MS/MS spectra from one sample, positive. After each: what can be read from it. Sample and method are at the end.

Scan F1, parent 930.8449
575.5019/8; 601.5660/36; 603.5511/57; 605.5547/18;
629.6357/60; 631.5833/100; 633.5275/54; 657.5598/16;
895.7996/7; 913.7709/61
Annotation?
The ion is C59H112NO6+. RT 1714 s.

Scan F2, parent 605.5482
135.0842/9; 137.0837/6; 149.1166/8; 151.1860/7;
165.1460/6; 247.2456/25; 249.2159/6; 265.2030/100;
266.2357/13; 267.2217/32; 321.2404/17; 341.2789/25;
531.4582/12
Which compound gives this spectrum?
The ion is C39H73O4+. This scan alone may not settle the call. Some main peaks are unassigned, so the spectrum may be mixed. RT 1715 s.

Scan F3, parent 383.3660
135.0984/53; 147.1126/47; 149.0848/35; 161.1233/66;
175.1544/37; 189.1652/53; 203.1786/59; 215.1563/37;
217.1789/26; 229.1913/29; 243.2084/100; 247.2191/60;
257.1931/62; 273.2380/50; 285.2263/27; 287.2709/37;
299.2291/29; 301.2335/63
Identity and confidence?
The ion is C28H47+. This scan alone may not settle the call. Some main peaks are unassigned, so the spectrum may be mixed. RT 1716 s.

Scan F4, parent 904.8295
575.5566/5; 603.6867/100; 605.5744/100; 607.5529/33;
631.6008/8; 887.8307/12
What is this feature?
The ion is C57H110NO6+. This scan alone may not settle the call. RT 1718 s.
Annotated peaks: m/z 631.6008 C42H79O3+; m/z 887.8307 C57H109NO5+•

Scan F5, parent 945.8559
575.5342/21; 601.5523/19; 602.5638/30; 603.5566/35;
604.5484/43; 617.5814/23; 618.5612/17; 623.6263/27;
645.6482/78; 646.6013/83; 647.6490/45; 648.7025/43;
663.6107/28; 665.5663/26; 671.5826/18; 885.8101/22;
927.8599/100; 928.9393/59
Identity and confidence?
Ion formula probably C59H113N2O6+. This ion alone may not settle the call. RT 1723 s.

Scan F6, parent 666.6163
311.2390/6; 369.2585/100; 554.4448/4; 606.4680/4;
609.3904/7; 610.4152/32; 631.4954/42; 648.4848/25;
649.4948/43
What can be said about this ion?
Ion formula probably C45H80NO2+. This scan alone may not settle the call. Some main peaks are unassigned, so the spectrum may be mixed. RT 1725 s.

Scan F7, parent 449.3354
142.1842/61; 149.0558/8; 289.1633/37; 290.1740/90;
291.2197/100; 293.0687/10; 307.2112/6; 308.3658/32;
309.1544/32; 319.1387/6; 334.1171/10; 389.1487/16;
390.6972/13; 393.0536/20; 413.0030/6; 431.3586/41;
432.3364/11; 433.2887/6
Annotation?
Ion formula probably C26H45N2O4+. This scan alone may not settle the call. RT 1726 s.

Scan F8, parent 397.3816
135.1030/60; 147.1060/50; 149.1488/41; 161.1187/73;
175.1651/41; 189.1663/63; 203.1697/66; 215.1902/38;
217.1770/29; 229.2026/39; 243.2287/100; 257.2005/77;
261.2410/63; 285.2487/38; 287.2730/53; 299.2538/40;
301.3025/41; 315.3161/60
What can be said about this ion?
Ion formula probably C29H49+. This scan alone may not settle the call. Some main peaks are unassigned, so the spectrum may be mixed. RT 1728 s.

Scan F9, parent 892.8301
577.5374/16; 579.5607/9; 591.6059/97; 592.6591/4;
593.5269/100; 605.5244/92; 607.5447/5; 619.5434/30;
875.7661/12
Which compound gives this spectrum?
The ion is C56H110NO6+. Some main peaks are unassigned, so the spectrum may be mixed. RT 1732 s.

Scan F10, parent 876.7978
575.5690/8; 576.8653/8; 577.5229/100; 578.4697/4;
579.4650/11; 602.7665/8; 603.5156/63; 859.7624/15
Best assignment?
Ion formula probably C55H106NO6+. RT 1734 s.

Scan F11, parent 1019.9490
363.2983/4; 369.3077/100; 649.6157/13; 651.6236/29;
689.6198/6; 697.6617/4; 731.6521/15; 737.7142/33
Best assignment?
Ion formula probably C72H123O2+. This scan alone may not settle the call. Some main peaks are unassigned, so the spectrum may be mixed. RT 1743 s.

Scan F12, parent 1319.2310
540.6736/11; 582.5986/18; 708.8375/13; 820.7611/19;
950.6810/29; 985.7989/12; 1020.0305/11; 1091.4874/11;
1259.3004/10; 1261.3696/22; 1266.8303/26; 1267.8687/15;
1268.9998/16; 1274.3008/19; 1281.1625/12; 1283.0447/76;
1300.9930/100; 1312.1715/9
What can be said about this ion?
The ion is C90H160NO4+. This ion alone may not settle the call. Some main peaks are unassigned, so the spectrum may be mixed. RT 1743 s.

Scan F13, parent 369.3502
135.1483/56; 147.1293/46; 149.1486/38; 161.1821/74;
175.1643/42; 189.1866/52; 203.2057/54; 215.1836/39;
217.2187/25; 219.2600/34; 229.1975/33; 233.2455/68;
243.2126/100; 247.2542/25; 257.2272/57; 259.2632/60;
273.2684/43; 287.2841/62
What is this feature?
Ion formula probably C27H45+. This scan alone may not settle the call. Some main peaks are unassigned, so the spectrum may be mixed. RT 1745 s.

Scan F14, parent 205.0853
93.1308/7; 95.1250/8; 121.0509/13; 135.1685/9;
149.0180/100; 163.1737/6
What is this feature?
Ion formula probably C12H13O3+. Some main peaks are unassigned, so the spectrum may be mixed. RT 1745 s.

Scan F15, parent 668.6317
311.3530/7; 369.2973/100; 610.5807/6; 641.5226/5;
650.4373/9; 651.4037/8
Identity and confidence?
The ion is C45H82NO2+. This scan alone may not settle the call. Some main peaks are unassigned, so the spectrum may be mixed. RT 1747 s.

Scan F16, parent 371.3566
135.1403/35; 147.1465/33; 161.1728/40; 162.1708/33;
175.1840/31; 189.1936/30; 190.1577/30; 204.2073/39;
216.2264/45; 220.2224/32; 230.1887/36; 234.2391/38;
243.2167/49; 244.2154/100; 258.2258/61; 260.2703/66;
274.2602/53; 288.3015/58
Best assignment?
By mass alone: 162.1708 C6H20N5+. RT 1748 s.

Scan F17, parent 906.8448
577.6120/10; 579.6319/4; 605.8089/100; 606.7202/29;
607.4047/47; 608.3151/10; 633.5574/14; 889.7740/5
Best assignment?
Ion formula probably C57H112NO6+. RT 1751 s.

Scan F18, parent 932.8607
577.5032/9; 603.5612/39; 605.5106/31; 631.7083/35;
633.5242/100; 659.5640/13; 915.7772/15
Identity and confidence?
Ion formula probably C59H114NO6+. Some main peaks are unassigned, so the spectrum may be mixed. RT 1752 s.

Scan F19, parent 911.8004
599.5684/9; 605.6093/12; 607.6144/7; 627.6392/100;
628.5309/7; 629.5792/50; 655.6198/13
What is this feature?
Ion C57H108NaO6+, likely [M+Na]+ of C57H108O6; structure open. Likely class: Glycerolipids. This scan alone may not settle the call. RT 1755 s.
Annotated peaks: m/z 627.6392 C42H84NaO+

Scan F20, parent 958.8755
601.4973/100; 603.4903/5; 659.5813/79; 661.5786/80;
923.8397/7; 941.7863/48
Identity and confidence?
The ion is C61H116NO6+. Likely class: Glycerolipids. This scan alone may not settle the call. RT 1759 s.
Annotated peaks: m/z 659.5813 C42H77NO4+•; m/z 661.5786 C42H77O5+; m/z 923.8397 C61H111O5+ loss of H2O + NH3

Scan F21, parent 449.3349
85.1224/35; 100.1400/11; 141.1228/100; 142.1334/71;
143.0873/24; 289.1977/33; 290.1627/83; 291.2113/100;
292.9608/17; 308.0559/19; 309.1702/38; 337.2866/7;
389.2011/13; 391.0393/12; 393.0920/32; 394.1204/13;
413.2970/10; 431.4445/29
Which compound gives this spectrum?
Ion formula probably C26H45N2O4+. This scan alone may not settle the call. Some main peaks are unassigned, so the spectrum may be mixed. RT 1760 s.

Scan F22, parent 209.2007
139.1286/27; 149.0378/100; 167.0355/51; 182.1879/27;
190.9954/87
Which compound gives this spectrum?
The ion is C13H25N2+. This scan alone may not settle the call. Some main peaks are unassigned, so the spectrum may be mixed. RT 1772 s.

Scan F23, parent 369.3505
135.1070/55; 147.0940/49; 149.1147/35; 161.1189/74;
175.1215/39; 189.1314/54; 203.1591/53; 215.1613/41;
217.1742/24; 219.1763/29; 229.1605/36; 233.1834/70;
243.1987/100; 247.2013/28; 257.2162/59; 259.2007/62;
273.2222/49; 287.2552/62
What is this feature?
Ion formula probably C27H45+. This scan alone may not settle the call. Some main peaks are unassigned, so the spectrum may be mixed. RT 1775 s.

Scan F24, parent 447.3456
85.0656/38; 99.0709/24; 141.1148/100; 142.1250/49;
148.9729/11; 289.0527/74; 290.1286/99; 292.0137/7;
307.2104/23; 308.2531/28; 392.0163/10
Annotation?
Ion formula probably C28H47O4+. This scan alone may not settle the call. Some main peaks are unassigned, so the spectrum may be mixed. RT 1791 s.

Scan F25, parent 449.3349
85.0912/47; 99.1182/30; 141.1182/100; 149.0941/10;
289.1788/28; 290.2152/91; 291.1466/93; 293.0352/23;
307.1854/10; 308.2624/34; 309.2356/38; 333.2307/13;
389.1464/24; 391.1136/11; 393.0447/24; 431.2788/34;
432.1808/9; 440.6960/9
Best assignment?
Ion formula probably C26H45N2O4+. This scan alone may not settle the call. Some main peaks are unassigned, so the spectrum may be mixed. RT 1803 s.

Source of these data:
Species: Homo sapiens
Run details: method: LC-MS positive mode, Orbitrap Velos, CSH column; material: plasma; extract: modified Folch chloroform/methanol
Dataset: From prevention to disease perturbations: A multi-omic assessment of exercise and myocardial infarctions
